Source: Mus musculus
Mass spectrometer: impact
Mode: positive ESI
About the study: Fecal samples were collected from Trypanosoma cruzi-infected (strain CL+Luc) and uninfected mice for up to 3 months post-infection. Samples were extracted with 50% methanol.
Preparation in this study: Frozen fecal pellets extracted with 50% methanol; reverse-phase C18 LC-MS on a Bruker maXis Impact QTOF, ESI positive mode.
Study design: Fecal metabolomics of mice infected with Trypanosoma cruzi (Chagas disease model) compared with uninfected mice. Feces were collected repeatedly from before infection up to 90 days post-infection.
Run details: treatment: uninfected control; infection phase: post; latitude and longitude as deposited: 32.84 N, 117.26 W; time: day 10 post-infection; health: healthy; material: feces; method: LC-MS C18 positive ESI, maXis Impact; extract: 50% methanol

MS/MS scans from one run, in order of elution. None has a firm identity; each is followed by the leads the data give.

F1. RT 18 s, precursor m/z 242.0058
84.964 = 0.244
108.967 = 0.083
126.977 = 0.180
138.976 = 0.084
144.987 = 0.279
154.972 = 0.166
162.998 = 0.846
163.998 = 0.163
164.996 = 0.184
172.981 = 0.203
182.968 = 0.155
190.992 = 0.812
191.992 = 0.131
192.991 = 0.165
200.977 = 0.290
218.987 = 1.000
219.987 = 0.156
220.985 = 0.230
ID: Reads as inorganic or metal-containing ion.

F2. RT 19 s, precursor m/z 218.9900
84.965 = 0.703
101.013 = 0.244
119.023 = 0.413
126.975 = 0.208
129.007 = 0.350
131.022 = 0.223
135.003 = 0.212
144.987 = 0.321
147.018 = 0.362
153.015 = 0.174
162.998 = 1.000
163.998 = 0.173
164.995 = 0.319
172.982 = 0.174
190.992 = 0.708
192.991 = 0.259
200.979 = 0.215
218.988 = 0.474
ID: Precursor loses H2O to 200.979. No formula scored well. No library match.

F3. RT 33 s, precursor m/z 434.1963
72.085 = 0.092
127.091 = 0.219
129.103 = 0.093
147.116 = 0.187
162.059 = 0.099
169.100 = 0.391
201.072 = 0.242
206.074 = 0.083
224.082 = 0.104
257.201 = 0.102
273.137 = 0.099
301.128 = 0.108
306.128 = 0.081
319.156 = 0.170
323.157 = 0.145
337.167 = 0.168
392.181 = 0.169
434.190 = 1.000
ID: No formula scored well. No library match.

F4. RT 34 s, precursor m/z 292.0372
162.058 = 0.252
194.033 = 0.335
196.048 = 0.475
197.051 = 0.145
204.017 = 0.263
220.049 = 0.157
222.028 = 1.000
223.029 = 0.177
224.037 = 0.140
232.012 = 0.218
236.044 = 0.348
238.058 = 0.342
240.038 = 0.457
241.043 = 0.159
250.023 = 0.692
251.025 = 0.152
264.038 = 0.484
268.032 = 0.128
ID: Reads as metal adduct ion.

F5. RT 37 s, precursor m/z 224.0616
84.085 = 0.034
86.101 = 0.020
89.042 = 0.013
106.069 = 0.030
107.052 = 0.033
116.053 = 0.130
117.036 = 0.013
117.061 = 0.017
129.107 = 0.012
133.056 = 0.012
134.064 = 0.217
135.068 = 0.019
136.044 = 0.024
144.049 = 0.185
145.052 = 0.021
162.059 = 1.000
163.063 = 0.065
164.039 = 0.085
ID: Best ion formula, uncertain: C7H14NO5S+. This ion alone may not settle the call.
Assigned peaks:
- 164.039 = C5H10NO3S+ loss of C2H4O2
- 162.059 = C6H12NO2S+ loss of CH2O3
- 144.049 = C6H10NOS+ loss of CH4O4
- 134.064 = C5H12NOS+ loss of C2H2O4
- 116.053 = C5H10NS+

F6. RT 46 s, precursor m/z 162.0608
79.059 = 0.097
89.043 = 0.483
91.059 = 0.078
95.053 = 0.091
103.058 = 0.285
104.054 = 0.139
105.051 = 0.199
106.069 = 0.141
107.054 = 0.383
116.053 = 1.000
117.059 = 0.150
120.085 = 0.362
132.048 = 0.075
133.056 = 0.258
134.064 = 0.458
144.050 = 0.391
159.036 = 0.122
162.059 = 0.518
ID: Ion C6H12NO2S+, likely [M+H]+ of C6H11NO2S; structure open.
Assigned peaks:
- 162.059 = precursor
- 144.050 = C6H10NOS+ loss of H2O
- 134.064 = C5H12NOS+ loss of CO
- 132.048 = C5H10NOS+ loss of CH2O
- 116.053 = C5H10NS+ loss of CH2O2
- 107.054 = C4H11OS+ loss of C2HNO
- 106.069 = C4H12NS+ loss of C2O2
- 104.054 = C4H10NS+ loss of C2H2O2
- 103.058 = C5H11S+ loss of CHNO2
- 91.059 = C4H11S+ loss of C2HNO2
- 89.043 = C4H9S+ loss of C2H3NO2

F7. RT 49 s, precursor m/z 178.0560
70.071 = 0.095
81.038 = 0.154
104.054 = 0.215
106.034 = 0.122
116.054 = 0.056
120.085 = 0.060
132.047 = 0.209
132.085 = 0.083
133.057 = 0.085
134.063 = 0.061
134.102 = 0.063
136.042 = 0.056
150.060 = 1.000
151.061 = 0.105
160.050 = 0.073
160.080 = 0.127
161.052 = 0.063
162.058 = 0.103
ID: Ion C6H12NO3S+, likely [M+H]+ of C6H11NO3S; structure open.
Assigned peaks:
- 150.060 = C5H12NO2S+ loss of CO
- 134.063 = C5H12NOS+ loss of CO2
- 132.047 = C5H10NOS+ loss of CH2O2
- 116.054 = C5H10NS+ loss of CH2O3
- 106.034 = C3H8NOS+ loss of C3H4O2
- 104.054 = C4H10NS+ loss of C2H2O3
Structure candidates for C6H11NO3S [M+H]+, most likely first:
- N-formyl-l-methionine, CSCCC(NC=O)C(=O)O: 0.11
- 2-acetamido-4-sulfanylbutanoic acid, CC(=O)NC(CCS)C(=O)O: 0.07
- not listed: 0.82

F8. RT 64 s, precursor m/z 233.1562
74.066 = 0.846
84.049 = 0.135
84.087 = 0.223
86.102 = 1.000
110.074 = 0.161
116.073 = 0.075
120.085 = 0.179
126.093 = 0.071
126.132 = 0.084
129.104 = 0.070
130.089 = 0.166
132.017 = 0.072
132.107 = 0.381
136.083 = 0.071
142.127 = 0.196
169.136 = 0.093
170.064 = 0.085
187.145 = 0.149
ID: No formula scored well. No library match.

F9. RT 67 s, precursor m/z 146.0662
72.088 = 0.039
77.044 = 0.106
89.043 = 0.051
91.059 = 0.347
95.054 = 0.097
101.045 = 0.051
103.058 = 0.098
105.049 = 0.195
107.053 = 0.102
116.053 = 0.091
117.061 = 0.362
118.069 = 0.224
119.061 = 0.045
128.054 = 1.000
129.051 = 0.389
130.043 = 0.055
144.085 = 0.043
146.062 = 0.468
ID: Ion C6H12NOS+, likely [M+H]+ of C6H11NOS; structure open.
Assigned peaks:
- 128.054 = C6H10NS+ loss of H2O
- 118.069 = C5H12NS+ loss of CO
- 116.053 = C5H10NS+ loss of CH2O
- 107.053 = C4H11OS+ loss of C2HN
- 103.058 = C5H11S+ loss of HNCO
- 91.059 = C4H11S+ loss of C2HNO
- 89.043 = C4H9S+ loss of C2H3NO
- 77.044 = C3H9S+ loss of C3H3NO

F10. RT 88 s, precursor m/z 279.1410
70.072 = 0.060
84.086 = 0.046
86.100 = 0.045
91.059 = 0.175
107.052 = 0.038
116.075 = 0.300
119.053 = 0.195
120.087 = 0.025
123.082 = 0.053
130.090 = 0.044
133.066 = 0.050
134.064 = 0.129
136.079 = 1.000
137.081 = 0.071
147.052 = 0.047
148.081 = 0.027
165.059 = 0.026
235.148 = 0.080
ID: Best ion formula, uncertain: C19H19O2+. The call may need more than this one scan. Some main peaks are unassigned, so the spectrum may be mixed.

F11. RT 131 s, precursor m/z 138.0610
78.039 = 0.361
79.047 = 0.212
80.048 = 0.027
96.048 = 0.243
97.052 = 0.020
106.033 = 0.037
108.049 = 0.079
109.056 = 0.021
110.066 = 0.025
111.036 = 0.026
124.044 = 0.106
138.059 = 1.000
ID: Precursor loses CH2O to 108.049, C2H4O2 to 78.039. No formula scored well. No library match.

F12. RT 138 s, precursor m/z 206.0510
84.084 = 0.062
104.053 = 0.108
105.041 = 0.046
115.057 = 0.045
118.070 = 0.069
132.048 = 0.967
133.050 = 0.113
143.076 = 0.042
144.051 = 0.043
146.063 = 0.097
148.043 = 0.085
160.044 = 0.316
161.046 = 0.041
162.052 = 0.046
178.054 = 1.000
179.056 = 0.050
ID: Ranked ion formulas (unconfirmed): C7H12NO4S+ (74% of fragment height). If right, neutral C7H11NO4S, [M+H]+. Under C7H12NO4S+: fragments: 178.054 C6H12NO3S+, 160.044 C6H10NO2S+, 148.043 C5H10NO2S+, 132.048 C5H10NOS+, 118.070 C5H12NS+, 115.057 C6H11S+, 104.053 C4H10NS+. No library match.

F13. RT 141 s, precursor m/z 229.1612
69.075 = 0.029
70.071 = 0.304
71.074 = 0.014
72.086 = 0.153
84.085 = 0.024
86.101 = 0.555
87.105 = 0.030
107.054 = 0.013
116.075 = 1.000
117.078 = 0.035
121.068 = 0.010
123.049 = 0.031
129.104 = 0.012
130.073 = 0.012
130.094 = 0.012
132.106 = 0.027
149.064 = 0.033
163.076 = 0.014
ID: Best ion formula, uncertain: C16H21O+. May be an in-source fragment. Some main peaks are unassigned, so the spectrum may be mixed.

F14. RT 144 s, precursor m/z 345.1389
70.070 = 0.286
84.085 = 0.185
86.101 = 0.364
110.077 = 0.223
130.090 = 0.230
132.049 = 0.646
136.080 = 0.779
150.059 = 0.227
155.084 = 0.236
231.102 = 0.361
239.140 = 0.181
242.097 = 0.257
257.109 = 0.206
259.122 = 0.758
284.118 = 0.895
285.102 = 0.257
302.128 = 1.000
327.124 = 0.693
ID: No formula scored well. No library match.

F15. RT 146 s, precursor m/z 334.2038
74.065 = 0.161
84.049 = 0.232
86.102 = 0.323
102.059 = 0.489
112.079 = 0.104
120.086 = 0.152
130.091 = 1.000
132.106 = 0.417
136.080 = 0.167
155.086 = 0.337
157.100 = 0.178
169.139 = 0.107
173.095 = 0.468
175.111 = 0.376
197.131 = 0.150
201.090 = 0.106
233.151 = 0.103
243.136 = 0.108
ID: Best ion formula, uncertain: C16H32NO4S+. The call may need more than this one scan. Some main peaks are unassigned, so the spectrum may be mixed.

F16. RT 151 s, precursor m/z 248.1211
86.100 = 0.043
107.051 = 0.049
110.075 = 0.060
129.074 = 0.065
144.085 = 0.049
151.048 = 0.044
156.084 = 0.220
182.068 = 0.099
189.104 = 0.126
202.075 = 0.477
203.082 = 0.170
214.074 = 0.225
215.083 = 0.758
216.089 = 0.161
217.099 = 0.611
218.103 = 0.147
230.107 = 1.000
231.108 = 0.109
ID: Reads as metal adduct ion.

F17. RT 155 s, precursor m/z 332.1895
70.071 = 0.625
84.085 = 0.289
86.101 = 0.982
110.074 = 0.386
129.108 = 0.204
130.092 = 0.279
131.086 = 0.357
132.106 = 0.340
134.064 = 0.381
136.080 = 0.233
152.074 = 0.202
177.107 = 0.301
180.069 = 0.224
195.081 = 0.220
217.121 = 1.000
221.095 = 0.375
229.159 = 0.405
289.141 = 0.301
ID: Best ion formula, uncertain: C19H26NO4+. A better scan would help confirm this. Some main peaks are unassigned, so the spectrum may be mixed.

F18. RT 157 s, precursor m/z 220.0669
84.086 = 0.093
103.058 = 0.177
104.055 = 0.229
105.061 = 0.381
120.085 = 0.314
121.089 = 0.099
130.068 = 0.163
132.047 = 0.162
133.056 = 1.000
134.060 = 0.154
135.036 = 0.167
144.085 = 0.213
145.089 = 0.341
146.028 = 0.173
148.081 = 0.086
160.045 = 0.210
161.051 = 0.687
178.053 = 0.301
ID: Precursor loses C2H4O2 to 160.045. Ranked ion formulas (unconfirmed): C8H14NO4S+ (83% of fragment height). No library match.

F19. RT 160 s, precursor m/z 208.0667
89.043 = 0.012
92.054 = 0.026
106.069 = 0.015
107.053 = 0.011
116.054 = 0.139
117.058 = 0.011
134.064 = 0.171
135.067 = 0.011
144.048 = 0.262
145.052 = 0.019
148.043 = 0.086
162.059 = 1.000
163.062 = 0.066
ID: Ranked ion formulas (unconfirmed): C7H14NO4S+ (90% of fragment height). If right, neutral C7H13NO4S, [M+H]+. Under C7H14NO4S+: main product ions: 162.059 C6H12NO2S+, 148.043 C5H10NO2S+, 144.048 C6H10NOS+, 134.064 C5H12NOS+, 116.054 C5H10NS+. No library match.

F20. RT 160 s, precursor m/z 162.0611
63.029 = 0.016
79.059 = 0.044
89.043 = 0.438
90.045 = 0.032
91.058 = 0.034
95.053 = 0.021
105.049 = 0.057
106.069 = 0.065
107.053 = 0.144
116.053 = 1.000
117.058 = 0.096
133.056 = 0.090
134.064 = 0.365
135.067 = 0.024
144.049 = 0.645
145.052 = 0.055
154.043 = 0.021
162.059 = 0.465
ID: Ion C6H12NO2S+, likely [M+H]+ of C6H11NO2S; structure open.
Assigned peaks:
- 162.059 = precursor
- 144.049 = C6H10NOS+ loss of H2O
- 134.064 = C5H12NOS+ loss of CO
- 116.053 = C5H10NS+ loss of CH2O2
- 107.053 = C4H11OS+ loss of C2HNO
- 106.069 = C4H12NS+ loss of C2O2
- 89.043 = C4H9S+ loss of C2H3NO2

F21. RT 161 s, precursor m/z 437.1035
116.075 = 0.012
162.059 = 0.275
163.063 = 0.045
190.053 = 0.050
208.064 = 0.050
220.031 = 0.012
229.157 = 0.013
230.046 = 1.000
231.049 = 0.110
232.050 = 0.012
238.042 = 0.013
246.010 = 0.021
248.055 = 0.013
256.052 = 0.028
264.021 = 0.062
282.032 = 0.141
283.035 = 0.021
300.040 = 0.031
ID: Ranked ion formulas (unconfirmed): C19H21N2O8S+ (95% of fragment height). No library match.

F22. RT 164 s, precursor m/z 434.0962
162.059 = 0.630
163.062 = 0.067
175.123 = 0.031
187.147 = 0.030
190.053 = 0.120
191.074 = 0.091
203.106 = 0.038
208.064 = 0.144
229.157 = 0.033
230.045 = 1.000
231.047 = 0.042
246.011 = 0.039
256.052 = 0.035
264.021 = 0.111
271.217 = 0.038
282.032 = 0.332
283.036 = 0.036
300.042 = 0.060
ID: Ranked ion formulas (unconfirmed): C15H21N3O10P+ (91% of fragment height). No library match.

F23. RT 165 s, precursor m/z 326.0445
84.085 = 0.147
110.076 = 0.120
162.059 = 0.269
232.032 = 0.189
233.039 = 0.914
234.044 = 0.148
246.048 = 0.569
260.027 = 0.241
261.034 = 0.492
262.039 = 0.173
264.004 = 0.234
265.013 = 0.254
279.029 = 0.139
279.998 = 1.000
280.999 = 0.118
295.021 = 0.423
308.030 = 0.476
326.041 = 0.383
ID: Reads as metal adduct ion.

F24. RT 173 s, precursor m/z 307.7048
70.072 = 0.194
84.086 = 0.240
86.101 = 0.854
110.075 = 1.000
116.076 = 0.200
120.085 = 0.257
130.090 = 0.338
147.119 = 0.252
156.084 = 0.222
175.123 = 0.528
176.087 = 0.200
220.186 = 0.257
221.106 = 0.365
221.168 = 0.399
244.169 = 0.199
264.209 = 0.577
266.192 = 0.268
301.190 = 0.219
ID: No formula scored well. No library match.

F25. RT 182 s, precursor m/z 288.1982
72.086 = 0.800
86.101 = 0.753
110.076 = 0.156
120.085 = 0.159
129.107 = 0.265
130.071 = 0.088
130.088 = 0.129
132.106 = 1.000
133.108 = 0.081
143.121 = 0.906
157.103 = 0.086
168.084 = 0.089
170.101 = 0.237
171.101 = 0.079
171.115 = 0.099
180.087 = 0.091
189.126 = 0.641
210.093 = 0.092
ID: No formula scored well. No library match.
